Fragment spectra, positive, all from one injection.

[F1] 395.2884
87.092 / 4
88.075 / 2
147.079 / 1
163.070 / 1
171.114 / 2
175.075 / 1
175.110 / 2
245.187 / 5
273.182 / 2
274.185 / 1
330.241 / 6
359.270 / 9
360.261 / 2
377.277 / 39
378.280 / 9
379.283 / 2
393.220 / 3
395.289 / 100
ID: C22H39N2O4+; most likely C22H38N2O4 as [M+H]+. No structure assigned. This scan alone may not settle the call. tR 5.0 min.
Peak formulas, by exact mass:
87.092 C4H11N2+
88.075 C4H10NO+
171.114 C13H15+
175.110 C12H15O+
245.187 C17H25O+ (loss of C5H14N2O3)
330.241 C21H32NO2+ (loss of CH7NO2)
377.277 C22H37N2O3+ (loss of H2O)
395.289 precursor

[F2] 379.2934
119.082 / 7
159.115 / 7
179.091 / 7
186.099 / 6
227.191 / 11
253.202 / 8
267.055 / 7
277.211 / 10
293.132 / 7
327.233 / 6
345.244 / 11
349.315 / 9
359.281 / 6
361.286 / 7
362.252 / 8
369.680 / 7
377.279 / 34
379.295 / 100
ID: Best ion formula, uncertain: C22H39N2O3+. This scan alone may not settle the call. tR 5.0 min.

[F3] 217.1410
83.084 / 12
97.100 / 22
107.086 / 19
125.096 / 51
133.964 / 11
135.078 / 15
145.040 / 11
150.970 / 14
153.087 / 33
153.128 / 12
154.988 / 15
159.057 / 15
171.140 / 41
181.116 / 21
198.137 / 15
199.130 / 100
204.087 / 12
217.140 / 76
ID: Best ion formula, uncertain: C11H21O4+. tR 5.0 min.

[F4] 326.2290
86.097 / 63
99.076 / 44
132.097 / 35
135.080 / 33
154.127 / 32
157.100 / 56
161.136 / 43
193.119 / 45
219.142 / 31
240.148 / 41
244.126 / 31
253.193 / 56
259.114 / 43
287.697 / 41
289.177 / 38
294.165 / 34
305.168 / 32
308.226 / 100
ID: Best ion formula, uncertain: C18H32NO4+. This scan alone may not settle the call. Some main peaks are unassigned, so the spectrum may be mixed. tR 5.0 min.

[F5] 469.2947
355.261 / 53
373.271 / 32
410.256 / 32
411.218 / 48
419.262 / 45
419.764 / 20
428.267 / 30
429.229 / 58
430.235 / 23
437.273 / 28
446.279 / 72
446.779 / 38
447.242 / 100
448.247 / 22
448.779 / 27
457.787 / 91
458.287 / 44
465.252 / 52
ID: No confident match or formula. tR 5.1 min.

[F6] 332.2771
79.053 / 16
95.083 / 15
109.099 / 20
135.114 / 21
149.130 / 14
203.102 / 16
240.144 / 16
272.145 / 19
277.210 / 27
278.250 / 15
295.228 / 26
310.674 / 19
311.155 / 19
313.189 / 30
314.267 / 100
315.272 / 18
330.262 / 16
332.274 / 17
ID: Best ion formula, uncertain: C18H38NO4+. tR 5.1 min.

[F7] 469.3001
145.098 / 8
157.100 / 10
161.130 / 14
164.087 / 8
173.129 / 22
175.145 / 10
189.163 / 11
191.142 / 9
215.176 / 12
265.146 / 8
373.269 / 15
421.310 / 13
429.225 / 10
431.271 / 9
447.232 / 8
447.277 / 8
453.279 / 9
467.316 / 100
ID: Fragments with one fitting formula: 157.100 C12H13+. tR 5.1 min.

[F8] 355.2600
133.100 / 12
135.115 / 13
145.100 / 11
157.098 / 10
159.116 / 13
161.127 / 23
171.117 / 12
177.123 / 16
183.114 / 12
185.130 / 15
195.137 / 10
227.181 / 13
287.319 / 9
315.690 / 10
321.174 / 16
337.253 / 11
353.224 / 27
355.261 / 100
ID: The ion is C24H35O2+. This scan alone may not settle the call. tR 5.1 min.

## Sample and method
Organism: Mus musculus
MS platform: maXis
Preparation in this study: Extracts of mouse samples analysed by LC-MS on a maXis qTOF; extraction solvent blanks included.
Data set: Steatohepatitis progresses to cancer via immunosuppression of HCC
Keywords: HCC, NAFLD, NASH
